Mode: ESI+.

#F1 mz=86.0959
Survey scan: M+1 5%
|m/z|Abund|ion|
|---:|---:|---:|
|41.039|830|C3H5+ (loss of C2H7N)|
|43.055|498|C3H7+ (loss of C2H5N)|
|44.052|1000||
|56.053|166||
Identity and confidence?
Composition C5H12N+; not identified further. May be an in-source fragment. tR 4.2 min.

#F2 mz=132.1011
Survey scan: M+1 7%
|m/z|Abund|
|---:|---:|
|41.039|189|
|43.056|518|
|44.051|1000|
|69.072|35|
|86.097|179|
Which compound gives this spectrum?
Composition C6H14NO2+; not identified further. This scan alone may not settle the call. Some main peaks are unassigned, so the spectrum may be mixed. tR 4.3 min.

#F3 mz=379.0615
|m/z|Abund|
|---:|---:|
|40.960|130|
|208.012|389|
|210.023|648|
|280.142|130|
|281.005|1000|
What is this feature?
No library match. Formula candidates: C9H17N4NaO9P+, score 0.29. tR 4.3 min.

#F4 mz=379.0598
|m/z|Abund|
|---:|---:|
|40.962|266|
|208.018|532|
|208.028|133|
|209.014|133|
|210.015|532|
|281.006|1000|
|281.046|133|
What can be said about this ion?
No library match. Formula candidates: C16H15N2O7S+, score 0.14. tR 4.3 min.

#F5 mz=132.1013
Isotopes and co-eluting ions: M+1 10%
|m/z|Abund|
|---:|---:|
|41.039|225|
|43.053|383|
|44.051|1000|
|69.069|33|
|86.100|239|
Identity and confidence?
Composition C6H14NO2+; not identified further. This scan alone may not settle the call. Some main peaks are unassigned, so the spectrum may be mixed. tR 4.3 min.

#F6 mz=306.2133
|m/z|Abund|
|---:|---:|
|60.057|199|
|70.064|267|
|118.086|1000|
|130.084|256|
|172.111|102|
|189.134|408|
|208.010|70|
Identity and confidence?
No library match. No confident formula. By mass alone: 118.086 C5H12NO2+, 70.064 C4H8N+. The spectrum may be mixed. tR 4.4 min.

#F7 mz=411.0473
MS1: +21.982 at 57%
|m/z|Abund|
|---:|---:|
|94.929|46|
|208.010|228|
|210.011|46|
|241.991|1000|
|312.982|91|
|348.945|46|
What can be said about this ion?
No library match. Formula candidates: C16H15N2O9S+, score 0.18. tR 4.4 min.

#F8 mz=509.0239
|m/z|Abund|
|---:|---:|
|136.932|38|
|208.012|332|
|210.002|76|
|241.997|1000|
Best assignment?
Likely metal adduct ion. tR 4.4 min.

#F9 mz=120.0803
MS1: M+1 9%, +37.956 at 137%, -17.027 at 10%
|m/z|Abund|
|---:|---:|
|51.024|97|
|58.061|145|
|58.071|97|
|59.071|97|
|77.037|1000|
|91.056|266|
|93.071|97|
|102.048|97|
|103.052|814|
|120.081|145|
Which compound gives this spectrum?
Composition C8H10N+; not identified further. This scan alone may not settle the call. Some main peaks are unassigned, so the spectrum may be mixed. tR 4.4 min.

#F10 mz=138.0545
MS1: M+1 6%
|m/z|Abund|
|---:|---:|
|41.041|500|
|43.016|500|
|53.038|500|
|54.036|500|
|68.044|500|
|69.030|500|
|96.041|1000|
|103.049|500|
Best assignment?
Tentative composition C7H8NO2+. May be an in-source fragment. Some main peaks are unassigned, so the spectrum may be mixed. tR 4.4 min.

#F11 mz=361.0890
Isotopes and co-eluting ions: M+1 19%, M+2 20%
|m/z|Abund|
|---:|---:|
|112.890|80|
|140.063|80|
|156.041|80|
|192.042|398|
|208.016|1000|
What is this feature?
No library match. Formula candidates: C18H17O8+, score 0.30. tR 4.4 min.

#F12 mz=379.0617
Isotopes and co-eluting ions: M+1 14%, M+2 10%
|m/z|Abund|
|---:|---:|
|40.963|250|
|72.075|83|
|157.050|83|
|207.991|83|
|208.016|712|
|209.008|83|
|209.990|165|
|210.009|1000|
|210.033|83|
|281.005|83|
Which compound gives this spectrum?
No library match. Formula candidates: C9H17N4NaO9P+, score 0.10. tR 4.4 min.

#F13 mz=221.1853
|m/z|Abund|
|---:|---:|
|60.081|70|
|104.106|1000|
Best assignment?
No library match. Formula candidates: C10H25N2O3+, score 0.35. By mass alone: 104.106 C5H14NO+, 60.081 C3H10N+. tR 4.4 min.

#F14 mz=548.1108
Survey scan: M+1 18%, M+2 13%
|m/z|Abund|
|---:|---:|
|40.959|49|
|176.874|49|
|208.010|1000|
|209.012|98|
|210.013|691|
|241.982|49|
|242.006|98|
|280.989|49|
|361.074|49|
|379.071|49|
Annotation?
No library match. Formula candidates: C16H27N3O16P+, score 0.08. tR 4.4 min.

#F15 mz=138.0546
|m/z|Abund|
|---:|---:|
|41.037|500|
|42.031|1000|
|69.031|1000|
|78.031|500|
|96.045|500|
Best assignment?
Tentative composition C7H8NO2+. May be an in-source fragment. Some main peaks are unassigned, so the spectrum may be mixed. tR 4.4 min.

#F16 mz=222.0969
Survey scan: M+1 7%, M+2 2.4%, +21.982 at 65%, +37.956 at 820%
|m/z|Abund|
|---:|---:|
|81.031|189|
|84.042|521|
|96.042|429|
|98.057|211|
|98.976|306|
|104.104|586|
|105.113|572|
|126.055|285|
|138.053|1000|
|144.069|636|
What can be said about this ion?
Tentatively N-acetylglucosamine, CC(=O)NC1C(O)OC(CO)C(O)C1O or a related isomer (C8H15NO6, [M+H]+). Some main peaks are unassigned, so the spectrum may be mixed. tR 4.4 min.

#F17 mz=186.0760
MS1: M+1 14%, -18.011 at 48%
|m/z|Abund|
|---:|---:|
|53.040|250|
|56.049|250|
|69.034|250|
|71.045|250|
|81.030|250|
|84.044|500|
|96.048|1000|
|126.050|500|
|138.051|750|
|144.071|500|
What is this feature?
Composition C8H12NO4+; not identified further. This scan alone may not settle the call. Some main peaks are unassigned, so the spectrum may be mixed. tR 4.4 min.

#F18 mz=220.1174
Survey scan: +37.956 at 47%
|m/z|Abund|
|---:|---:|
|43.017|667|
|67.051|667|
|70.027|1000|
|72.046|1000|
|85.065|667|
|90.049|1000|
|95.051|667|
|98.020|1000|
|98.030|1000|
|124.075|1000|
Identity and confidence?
Composition C9H18NO5+; not identified further. tR 4.4 min.

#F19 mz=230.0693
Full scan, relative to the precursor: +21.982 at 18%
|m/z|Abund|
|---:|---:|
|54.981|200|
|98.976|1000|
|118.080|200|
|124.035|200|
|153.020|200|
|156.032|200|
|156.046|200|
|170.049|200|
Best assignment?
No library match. Formula candidates: C6H16NO6S+, score 0.35. Neutral losses: C2H4O2 to 170.049. tR 4.4 min.

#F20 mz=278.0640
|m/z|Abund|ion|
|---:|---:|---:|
|96.964|44||
|112.051|513||
|156.042|1000|C5H11KNO2+|
|160.900|88||
What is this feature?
Likely Dihydrobiopterin, CC(O)C(O)C1=Nc2c([nH]c(N)nc2=O)NC1 or a close isomer (C9H13N5O3, [M+K]+). This ion alone may not settle the call. tR 4.4 min.

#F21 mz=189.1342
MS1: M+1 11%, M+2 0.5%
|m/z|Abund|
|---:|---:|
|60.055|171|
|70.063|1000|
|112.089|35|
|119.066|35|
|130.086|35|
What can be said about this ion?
Tentative composition C7H17N4O2+. The call may need more than this one scan. Some main peaks are unassigned, so the spectrum may be mixed. tR 4.4 min.

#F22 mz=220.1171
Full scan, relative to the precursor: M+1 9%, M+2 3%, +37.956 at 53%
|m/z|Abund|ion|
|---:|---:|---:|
|43.017|612|C2H3O+|
|67.055|490|C5H7+|
|70.026|367||
|72.041|793||
|73.034|367||
|85.062|367||
|90.056|1000|C3H8NO2+|
|98.023|612|C4H4NO2+|
|103.076|367|C5H11O2+ (*C(O)C(C)(C)CO)|
|124.076|837|C7H10NO+ (loss of C2H8O4)|
Best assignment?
[M+H]+ of C9H17NO5, probably pantothenic acid, CC(C)(CO)C(O)C(=O)NCCC(=O)O. tR 4.4 min.
Chance of each structure for C9H17NO5 [M+H]+: pantothenic acid, CC(C)(CO)C(O)C(=O)NCCC(=O)O: 83%; none of these: 17%

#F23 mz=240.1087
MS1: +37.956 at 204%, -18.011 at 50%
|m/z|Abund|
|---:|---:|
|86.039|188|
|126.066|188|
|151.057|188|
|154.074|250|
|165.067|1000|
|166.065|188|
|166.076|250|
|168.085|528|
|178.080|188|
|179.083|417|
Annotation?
Tentative composition C9H14N5O3+. tR 4.4 min.

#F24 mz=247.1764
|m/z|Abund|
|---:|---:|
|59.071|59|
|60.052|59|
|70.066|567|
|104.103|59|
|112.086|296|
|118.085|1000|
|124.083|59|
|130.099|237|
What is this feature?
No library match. Formula candidates: C10H23N4O3+, score 0.19. By mass alone: 118.085 C5H12NO2+, 70.066 C4H8N+. tR 4.4 min.

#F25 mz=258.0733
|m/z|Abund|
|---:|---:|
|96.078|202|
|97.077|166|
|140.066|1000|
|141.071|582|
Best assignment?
Composition C9H17KNO5+; not identified further. This ion alone may not settle the call. Some main peaks are unassigned, so the spectrum may be mixed. The spectrum may be mixed. tR 4.4 min.

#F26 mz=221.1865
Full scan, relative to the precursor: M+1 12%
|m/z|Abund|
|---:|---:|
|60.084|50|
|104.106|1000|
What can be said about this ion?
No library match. Formula candidates: C10H25N2O3+, score 0.16. By mass alone: 104.106 C5H14NO+. tR 4.4 min.

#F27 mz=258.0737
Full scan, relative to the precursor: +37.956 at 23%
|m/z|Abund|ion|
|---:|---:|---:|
|96.081|214|C6H10N+|
|97.079|172||
|140.071|1000|C7H10NO2+|
|141.073|855||
Annotation?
[M+K]+ of C9H17NO5, probably pantothenic acid, CC(C)(CO)C(O)C(=O)NCCC(=O)O. This ion alone may not settle the call. tR 4.4 min.

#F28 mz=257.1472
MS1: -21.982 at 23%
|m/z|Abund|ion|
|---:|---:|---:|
|96.080|191||
|140.068|1000|C5H11NNaO2+|
Best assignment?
Tentative composition C10H22N2NaO4+. tR 4.5 min.

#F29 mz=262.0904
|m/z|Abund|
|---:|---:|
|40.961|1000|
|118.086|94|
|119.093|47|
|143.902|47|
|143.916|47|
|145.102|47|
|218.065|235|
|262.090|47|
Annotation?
Tentative composition C9H13N5NaO3+. This ion alone may not settle the call. Some main peaks are unassigned, so the spectrum may be mixed. The spectrum may be mixed. tR 4.5 min.

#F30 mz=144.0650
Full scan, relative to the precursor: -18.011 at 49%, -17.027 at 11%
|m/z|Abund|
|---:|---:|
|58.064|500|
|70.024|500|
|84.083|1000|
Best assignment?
Composition C6H10NO3+; not identified further. This scan alone may not settle the call. tR 4.5 min.

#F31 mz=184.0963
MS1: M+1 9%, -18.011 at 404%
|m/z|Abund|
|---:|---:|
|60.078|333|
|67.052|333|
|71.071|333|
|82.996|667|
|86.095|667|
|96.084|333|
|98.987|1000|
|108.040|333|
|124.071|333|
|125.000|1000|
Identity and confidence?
Composition C9H14NO3+; not identified further. This ion alone may not settle the call. Some main peaks are unassigned, so the spectrum may be mixed. tR 4.5 min.

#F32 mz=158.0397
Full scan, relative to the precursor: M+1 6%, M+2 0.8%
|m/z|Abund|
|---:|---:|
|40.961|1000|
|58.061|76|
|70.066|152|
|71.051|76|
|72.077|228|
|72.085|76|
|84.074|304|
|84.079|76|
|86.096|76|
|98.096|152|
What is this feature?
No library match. No confident formula. By mass alone: 70.066 C4H8N+. tR 4.5 min.

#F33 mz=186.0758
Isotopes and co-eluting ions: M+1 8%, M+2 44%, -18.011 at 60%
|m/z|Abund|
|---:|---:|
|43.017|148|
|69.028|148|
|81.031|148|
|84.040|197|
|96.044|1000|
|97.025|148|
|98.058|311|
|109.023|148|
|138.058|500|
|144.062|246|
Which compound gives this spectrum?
Composition C8H12NO4+; not identified further. This ion alone may not settle the call. tR 4.5 min.

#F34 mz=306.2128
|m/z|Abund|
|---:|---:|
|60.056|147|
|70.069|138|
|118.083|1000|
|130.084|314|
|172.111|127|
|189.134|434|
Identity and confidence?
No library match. No confident formula. tR 4.5 min.

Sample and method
Species: Homo sapiens
MS platform: ABI Sciex 6600 TripleTOF
Study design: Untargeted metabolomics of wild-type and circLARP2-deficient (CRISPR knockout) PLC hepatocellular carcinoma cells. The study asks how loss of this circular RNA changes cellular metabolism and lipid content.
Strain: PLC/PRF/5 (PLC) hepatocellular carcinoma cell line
Material: Cultured cells
Genotype: circLARP2 knockout
This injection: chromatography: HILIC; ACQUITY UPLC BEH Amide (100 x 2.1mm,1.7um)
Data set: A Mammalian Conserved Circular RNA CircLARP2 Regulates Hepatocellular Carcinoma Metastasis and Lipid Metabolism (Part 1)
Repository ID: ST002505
